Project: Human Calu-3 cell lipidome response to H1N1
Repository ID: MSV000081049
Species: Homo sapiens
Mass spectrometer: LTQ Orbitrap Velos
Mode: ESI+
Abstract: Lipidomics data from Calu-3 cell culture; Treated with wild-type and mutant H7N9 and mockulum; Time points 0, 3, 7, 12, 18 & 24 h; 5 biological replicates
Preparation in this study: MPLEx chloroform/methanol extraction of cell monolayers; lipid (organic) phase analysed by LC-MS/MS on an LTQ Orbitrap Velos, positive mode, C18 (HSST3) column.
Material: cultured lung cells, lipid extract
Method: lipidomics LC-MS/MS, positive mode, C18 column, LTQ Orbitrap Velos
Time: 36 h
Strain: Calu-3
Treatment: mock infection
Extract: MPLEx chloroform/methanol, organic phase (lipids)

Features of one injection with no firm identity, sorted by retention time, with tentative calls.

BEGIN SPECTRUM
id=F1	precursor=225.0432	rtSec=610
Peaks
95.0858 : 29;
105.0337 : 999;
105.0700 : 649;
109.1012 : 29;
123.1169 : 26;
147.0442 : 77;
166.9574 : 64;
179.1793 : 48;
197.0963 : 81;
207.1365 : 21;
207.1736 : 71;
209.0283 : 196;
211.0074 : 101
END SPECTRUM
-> Small ions: 105.0700 C8H9+. Tentative formulas, best first: C10H10ClN2O2+ (39% of fragment height).

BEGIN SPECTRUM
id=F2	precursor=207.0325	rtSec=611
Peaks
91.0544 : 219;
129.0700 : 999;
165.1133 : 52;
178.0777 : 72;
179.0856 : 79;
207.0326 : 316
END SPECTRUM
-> Small ions: 91.0544 C7H7+.

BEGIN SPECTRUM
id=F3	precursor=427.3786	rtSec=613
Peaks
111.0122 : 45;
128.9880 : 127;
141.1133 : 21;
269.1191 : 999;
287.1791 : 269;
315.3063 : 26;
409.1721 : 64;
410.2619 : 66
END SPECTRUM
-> The ion is C26H51O4+. A better scan would help confirm this. Much of the strong signal is not assigned to this ion.

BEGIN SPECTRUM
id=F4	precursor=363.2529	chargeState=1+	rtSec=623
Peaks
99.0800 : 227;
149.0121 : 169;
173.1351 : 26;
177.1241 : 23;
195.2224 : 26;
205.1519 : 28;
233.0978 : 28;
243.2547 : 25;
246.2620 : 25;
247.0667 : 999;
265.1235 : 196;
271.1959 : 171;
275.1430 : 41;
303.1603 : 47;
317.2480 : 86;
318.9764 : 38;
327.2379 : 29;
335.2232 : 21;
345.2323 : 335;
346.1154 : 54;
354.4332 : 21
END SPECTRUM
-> Fragment formulas: 317.2480 C21H33O2+, 99.0800 C6H11O+. Tentative composition C22H35O4+. Much of the strong signal is not assigned to this ion.

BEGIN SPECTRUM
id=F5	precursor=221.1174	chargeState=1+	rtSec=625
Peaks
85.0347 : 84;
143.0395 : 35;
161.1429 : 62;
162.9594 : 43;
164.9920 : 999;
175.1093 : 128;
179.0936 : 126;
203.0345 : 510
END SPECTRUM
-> Tentative composition C13H17O3+. Possibly formed in the source. Much of the strong signal is not assigned to this ion.

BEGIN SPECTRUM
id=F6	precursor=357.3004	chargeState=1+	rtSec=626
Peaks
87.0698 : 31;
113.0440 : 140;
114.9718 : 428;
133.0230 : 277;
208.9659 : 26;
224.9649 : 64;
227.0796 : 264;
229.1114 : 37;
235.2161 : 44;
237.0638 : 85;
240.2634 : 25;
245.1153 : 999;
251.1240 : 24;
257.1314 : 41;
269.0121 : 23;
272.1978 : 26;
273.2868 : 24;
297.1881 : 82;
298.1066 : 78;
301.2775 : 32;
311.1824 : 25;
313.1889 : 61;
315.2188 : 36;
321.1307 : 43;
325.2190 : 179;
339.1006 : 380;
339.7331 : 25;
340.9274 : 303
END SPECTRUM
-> The ion is C21H41O4+. A better scan would help confirm this. Much of the strong signal is not assigned to this ion.

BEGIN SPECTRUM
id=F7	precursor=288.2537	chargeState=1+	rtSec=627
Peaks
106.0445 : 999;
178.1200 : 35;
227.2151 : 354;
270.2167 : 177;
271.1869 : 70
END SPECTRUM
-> Tentative composition C16H34NO3+. Much of the strong signal is not assigned to this ion.

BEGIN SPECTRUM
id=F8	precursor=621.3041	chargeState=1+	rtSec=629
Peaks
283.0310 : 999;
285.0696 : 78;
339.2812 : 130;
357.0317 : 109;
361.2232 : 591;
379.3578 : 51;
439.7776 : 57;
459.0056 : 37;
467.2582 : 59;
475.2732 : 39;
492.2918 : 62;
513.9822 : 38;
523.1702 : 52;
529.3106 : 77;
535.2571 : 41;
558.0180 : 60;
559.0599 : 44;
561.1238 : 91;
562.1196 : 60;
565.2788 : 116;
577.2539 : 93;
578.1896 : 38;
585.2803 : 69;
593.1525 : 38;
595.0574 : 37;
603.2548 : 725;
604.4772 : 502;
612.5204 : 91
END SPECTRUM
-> A weak lead: LPI 20:4, C29H49O12P, [M+H]+. A better scan would help confirm this. (p = 0.70)

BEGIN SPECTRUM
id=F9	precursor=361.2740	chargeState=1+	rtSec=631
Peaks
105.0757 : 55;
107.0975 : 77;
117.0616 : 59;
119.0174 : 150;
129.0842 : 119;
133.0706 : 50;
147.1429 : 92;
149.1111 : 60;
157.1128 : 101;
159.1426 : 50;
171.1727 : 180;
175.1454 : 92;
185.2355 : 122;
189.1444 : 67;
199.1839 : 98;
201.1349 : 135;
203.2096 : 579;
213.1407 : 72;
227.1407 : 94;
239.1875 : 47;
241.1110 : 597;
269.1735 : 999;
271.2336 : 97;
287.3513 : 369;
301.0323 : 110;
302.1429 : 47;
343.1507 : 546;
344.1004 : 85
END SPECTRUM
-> Tentative composition C23H37O3+. Much of the strong signal is not assigned to this ion.

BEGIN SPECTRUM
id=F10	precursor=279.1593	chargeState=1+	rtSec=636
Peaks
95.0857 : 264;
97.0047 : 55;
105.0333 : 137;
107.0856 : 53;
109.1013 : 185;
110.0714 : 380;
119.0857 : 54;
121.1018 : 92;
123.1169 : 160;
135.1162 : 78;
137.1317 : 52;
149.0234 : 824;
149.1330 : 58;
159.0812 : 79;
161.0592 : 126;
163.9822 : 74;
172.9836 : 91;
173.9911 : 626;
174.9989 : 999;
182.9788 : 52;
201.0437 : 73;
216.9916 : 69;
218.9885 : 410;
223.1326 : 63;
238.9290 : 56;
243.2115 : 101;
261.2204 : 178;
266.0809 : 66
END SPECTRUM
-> Fragment formulas: 149.0234 C8H5O3+, 123.1169 C9H15+, 109.1013 C8H13+, 95.0857 C7H11+. Tentative composition C16H23O4+.

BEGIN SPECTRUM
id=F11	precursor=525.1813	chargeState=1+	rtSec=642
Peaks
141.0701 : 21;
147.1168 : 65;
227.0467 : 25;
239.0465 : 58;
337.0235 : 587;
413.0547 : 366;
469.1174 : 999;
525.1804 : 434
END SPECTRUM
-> Losses from the precursor: C4H8 to 469.1174. Fragments: 469.1174 C21H27O8P2+, 413.0547 C17H19O8P2+, 337.0235 C11H15O8P2+, 147.1168 C11H15+. Tentative composition C25H35O8P2+. (p = 0.67).
Ranked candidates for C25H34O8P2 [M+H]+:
- CC(C)(C)c1ccc(OP2(=O)OCC3(COP(=O)(Oc4ccccc4)OC3)CO2)c(C(C)(C)C)c1 (in silico) (0.13)
- not listed (0.87)

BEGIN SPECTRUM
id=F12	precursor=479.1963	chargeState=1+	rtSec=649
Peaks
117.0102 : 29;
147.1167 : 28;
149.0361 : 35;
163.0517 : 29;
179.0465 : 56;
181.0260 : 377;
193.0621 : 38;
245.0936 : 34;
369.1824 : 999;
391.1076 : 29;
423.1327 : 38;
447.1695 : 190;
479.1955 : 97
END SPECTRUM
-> Losses from the precursor: CH4O to 447.1695. Tentative formulas, best first: C21H37O8P2+ (100% of fragment height).

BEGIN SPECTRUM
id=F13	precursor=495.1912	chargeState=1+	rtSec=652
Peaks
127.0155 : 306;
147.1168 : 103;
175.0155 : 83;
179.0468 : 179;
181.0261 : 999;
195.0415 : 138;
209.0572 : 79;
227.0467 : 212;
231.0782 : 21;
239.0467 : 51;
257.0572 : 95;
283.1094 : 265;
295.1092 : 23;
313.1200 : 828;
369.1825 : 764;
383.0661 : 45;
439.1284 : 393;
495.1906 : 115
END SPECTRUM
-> Losses from the precursor: C4H8 to 439.1284. Tentative formulas, best first: C21H37O9P2+ (100% of fragment height). Top candidate: [M+H]+ of C21H36O9P2. If C21H37O9P2+: fragment formulas: 369.1825 C19H30O5P+, 313.1200 C15H22O5P+, 181.0261 C5H10O5P+.

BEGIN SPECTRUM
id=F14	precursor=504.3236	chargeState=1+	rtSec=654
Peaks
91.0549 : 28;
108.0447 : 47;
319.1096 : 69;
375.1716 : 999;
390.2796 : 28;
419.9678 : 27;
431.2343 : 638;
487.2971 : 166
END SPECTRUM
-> Losses from the precursor: NH3 to 487.2971. Peaks explained: 487.2971 C29H44O4P+, 431.2343 C25H36O4P+, 375.1716 C21H28O4P+. Tentative composition C29H47NO4P+. (p = 0.59).
Ranked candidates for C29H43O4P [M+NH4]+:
- CC(C)(C)c1cc2c(c(C(C)(C)C)c1)OP(=O)(O)Oc1c(cc(C(C)(C)C)cc1C(C)(C)C)C2 (0.29)
- not listed (0.71)

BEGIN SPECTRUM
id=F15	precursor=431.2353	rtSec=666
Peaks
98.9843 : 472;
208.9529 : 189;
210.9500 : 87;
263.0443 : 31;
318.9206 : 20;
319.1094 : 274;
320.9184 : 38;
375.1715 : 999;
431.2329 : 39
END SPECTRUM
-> Losses from the precursor: C4H8 to 375.1715. Tentative formulas, best first: C25H36O4P+ (62% of fragment height).

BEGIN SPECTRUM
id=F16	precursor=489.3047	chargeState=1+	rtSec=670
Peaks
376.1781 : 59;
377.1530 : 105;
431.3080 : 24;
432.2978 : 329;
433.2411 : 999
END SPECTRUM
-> Losses from the precursor: C4H8 to 433.2411. Tentative composition C29H44O4P+. What was isolated is the M+2 isotope of that ion.

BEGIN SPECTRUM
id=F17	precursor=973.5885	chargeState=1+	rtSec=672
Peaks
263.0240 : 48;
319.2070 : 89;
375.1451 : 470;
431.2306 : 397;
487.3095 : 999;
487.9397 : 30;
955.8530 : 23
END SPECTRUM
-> Tentative composition C58H87O8P2+. A better scan would help confirm this. (p = 0.82).
Ranked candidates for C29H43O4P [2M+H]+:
- CC(C)(C)c1cc2c(c(C(C)(C)C)c1)OP(=O)(O)Oc1c(cc(C(C)(C)C)cc1C(C)(C)C)C2 (0.30)
- not listed (0.70)

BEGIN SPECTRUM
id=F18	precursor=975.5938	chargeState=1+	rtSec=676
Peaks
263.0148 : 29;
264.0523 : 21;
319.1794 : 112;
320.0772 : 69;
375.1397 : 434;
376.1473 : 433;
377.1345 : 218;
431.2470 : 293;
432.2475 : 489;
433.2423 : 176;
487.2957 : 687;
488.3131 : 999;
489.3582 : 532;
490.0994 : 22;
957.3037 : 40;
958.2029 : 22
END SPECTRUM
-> Tentative composition C58H87O8P2+. What was isolated is the M+2 isotope of that ion. (p = 0.70)

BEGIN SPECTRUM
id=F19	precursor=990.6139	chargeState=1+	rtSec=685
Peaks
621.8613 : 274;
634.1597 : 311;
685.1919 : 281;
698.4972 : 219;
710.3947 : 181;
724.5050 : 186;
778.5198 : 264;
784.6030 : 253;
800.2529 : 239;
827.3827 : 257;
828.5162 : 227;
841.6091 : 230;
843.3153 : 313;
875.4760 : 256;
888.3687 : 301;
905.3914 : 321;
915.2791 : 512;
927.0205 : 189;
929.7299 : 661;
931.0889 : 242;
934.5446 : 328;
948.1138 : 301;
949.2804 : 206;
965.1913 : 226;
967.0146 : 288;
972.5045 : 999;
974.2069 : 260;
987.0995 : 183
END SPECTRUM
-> Tentative composition C58H90NO8P2+. This ion alone may not settle the call. Much of the strong signal is not assigned to this ion.
